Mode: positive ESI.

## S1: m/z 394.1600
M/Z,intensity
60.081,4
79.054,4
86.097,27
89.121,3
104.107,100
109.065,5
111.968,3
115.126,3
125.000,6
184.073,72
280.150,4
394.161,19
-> Candidate ion formulas, none certain: C18H24N3O7+ (77% of fragment height). If right, neutral C18H23N3O7, [M+H]+. Under C18H24N3O7+: fragment formulas: 109.065 C7H9O+, 104.107 C5H14NO+, 86.097 C5H12N+, 79.054 C6H7+. Retention 272 s.

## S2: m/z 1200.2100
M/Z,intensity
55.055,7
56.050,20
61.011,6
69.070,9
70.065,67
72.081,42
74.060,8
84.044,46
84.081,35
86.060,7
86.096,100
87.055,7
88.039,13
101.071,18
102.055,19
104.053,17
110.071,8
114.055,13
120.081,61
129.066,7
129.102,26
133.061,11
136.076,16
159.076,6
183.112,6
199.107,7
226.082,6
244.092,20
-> By mass alone: 159.076 C6H11N2O3+, 136.076 C8H10NO+, 129.102 C6H13N2O+, 129.066 C5H9N2O2+, 120.081 C8H10N+, 114.055 C5H8NO2+, 110.071 C5H8N3+, 102.055 C4H8NO2+, 101.071 C4H9N2O+, 88.039 C3H6NO2+, 87.055 C3H7N2O+, 86.096 C5H12N+, 86.060 C4H8NO+, 84.081 C5H10N+, 84.044 C4H6NO+, 74.060 C3H8NO+, 72.081 C4H10N+, 70.065 C4H8N+, 69.070 C5H9+, 56.050 C3H6N+, 55.055 C4H7+. Often a marker: 136.076 (tyrosine immonium), 120.081 (phenylalanine immonium), 86.096 (leucine or isoleucine immonium); isomers are possible. Retention 292 s.

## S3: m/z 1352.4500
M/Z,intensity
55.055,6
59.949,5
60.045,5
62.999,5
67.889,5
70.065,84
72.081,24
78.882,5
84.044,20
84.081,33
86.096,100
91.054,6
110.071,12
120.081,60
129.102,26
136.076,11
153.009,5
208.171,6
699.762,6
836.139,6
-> By mass alone: 136.076 C8H10NO+, 129.102 C6H13N2O+, 120.081 C8H10N+, 110.071 C5H8N3+, 91.054 C7H7+, 86.096 C5H12N+, 84.081 C5H10N+, 84.044 C4H6NO+, 72.081 C4H10N+, 70.065 C4H8N+, 55.055 C4H7+. Often a marker: 120.081 (phenylalanine immonium), 86.096 (leucine or isoleucine immonium), 84.081 (lysine or pipecolate immonium); isomers are possible. Retention 288 s.

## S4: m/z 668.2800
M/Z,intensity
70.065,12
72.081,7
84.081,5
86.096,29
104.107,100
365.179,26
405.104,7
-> Candidate ion formulas, none certain: C34H42N3O11+ (100% of fragment height). By mass alone: 104.107 C5H14NO+, 86.096 C5H12N+, 84.081 C5H10N+, 72.081 C4H10N+, 70.065 C4H8N+. Often a marker: 104.107 (choline), 86.096 (leucine or isoleucine immonium); isomers are possible. Retention 299 s.

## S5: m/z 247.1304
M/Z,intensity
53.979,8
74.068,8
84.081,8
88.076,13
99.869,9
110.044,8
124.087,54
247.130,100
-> By mass alone: 124.087 C6H10N3+, 88.076 C4H10NO+, 84.081 C5H10N+. Retention 275 s.

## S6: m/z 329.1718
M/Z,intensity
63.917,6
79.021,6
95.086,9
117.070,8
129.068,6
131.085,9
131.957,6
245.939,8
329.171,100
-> Ion formula probably C18H26NaO4+. Estimated probability 0.82. Retention 310 s.
Peaks:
329.171 C18H26NaO4+ precursor
131.085 C10H11+
117.070 C9H9+
95.086 C7H11+

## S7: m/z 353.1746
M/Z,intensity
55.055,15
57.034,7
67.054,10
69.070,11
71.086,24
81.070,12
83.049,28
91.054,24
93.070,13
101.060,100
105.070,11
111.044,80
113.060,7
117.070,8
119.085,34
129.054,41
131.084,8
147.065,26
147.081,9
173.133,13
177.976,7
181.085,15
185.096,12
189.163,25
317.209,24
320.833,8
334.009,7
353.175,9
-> Candidate ion formulas, none certain: C22H25O4+ (95% of fragment height). Under C22H25O4+: fragments: 189.163 C14H21+, 185.096 C13H13O+, 181.085 C10H13O3+, 173.133 C13H17+, 147.081 C10H11O+, 147.065 C6H11O4+, 129.054 C6H9O3+, 119.085 C9H11+, 117.070 C9H9+, 113.060 C6H9O2+, 111.044 C6H7O2+, 105.070 C8H9+, 101.060 C5H9O2+, 93.070 C7H9+, 91.054 C7H7+, 83.049 C5H7O+, 81.070 C6H9+, 71.086 C5H11+, 69.070 C5H9+, 67.054 C5H7+, 57.034 C3H5O+, 55.055 C4H7+. Retention 232 s.

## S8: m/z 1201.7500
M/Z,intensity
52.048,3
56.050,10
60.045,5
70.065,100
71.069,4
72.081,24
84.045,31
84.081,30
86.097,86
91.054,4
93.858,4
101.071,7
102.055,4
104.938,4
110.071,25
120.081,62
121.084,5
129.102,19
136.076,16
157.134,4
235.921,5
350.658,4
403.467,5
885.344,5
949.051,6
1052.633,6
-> By mass alone: 136.076 C8H10NO+, 129.102 C6H13N2O+, 120.081 C8H10N+, 110.071 C5H8N3+, 101.071 C4H9N2O+, 86.097 C5H12N+, 84.081 C5H10N+, 84.045 C4H6NO+, 72.081 C4H10N+, 70.065 C4H8N+, 56.050 C3H6N+. Often a marker: 136.076 (tyrosine immonium), 120.081 (phenylalanine immonium), 110.071 (histidine immonium); isomers are possible. Retention 284 s.

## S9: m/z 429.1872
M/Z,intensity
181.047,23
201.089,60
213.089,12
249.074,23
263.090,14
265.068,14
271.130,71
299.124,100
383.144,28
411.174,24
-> Unassigned. Retention 276 s.

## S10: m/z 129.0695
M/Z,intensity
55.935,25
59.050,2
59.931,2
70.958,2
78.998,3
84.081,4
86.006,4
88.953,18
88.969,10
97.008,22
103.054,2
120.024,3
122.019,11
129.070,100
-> By mass alone: 103.054 C8H7+. Retention 293 s.

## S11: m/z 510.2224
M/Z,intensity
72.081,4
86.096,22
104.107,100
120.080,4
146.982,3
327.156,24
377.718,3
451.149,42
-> Ion formula probably C27H32N3O7+. Estimated probability 0.88. Retention 232 s.
Peaks:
451.149 C24H23N2O7+ loss of C3H9N
327.156 C15H23N2O6+
120.080 C8H10N+
104.107 C5H14NO+
86.096 C5H12N+

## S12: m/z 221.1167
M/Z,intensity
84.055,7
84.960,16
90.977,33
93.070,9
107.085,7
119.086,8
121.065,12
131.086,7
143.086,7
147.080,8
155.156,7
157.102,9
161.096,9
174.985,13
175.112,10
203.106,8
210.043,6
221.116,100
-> Composition C13H17O3+; not identified further. Estimated probability 0.98. Retention 267 s.
Peaks:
221.116 C13H17O3+ precursor
203.106 C13H15O2+ loss of H2O
175.112 C12H15O+ loss of CH2O2
161.096 C11H13O+ loss of C2H4O2
157.102 C12H13+ loss of CH2O2 + H2O
147.080 C10H11O+ loss of C3H6O2
143.086 C11H11+ loss of C2H6O3
131.086 C10H11+ loss of C3H6O3
121.065 C8H9O+
119.086 C9H11+
107.085 C8H11+
93.070 C7H9+
Chance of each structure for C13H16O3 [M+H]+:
C1=CCC2(CC1)COC(c1ccco1)OC2 0.08
Berkazaphilone A, CC=CC1=CC2=CC(=O)C(C)C(O)C2CO1 0.05
not listed 0.87

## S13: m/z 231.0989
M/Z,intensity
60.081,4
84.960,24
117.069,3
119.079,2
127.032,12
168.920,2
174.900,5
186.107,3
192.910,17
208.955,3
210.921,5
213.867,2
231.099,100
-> Ion formula probably C9H16N3O2S+. What was isolated is the M+1 isotope of that ion. Retention 239 s.

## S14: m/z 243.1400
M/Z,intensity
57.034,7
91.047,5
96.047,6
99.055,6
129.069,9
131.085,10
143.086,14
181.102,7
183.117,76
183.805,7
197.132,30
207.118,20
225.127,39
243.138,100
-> Mass differences fit 2 H2O to 207.118. By mass alone: 143.086 C11H11+, 57.034 C3H5O+. Retention 314 s.

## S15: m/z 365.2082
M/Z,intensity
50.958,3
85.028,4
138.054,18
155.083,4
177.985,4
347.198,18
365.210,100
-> Composition C22H30NaO3+; not identified further. Another ion of the same compound would help confirm this. Estimated probability 0.98. Retention 316 s.
Peaks:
365.210 C22H30NaO3+ precursor
347.198 C22H28NaO2+ loss of H2O
85.028 C4H5O2+

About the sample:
Sample origin: Mus musculus
MS platform: Q Exactive
Preparation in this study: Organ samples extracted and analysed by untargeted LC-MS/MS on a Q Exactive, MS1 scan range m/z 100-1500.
Sex: female
Material: heart
Dataset: ABX 3D Mouse Plates 22-28
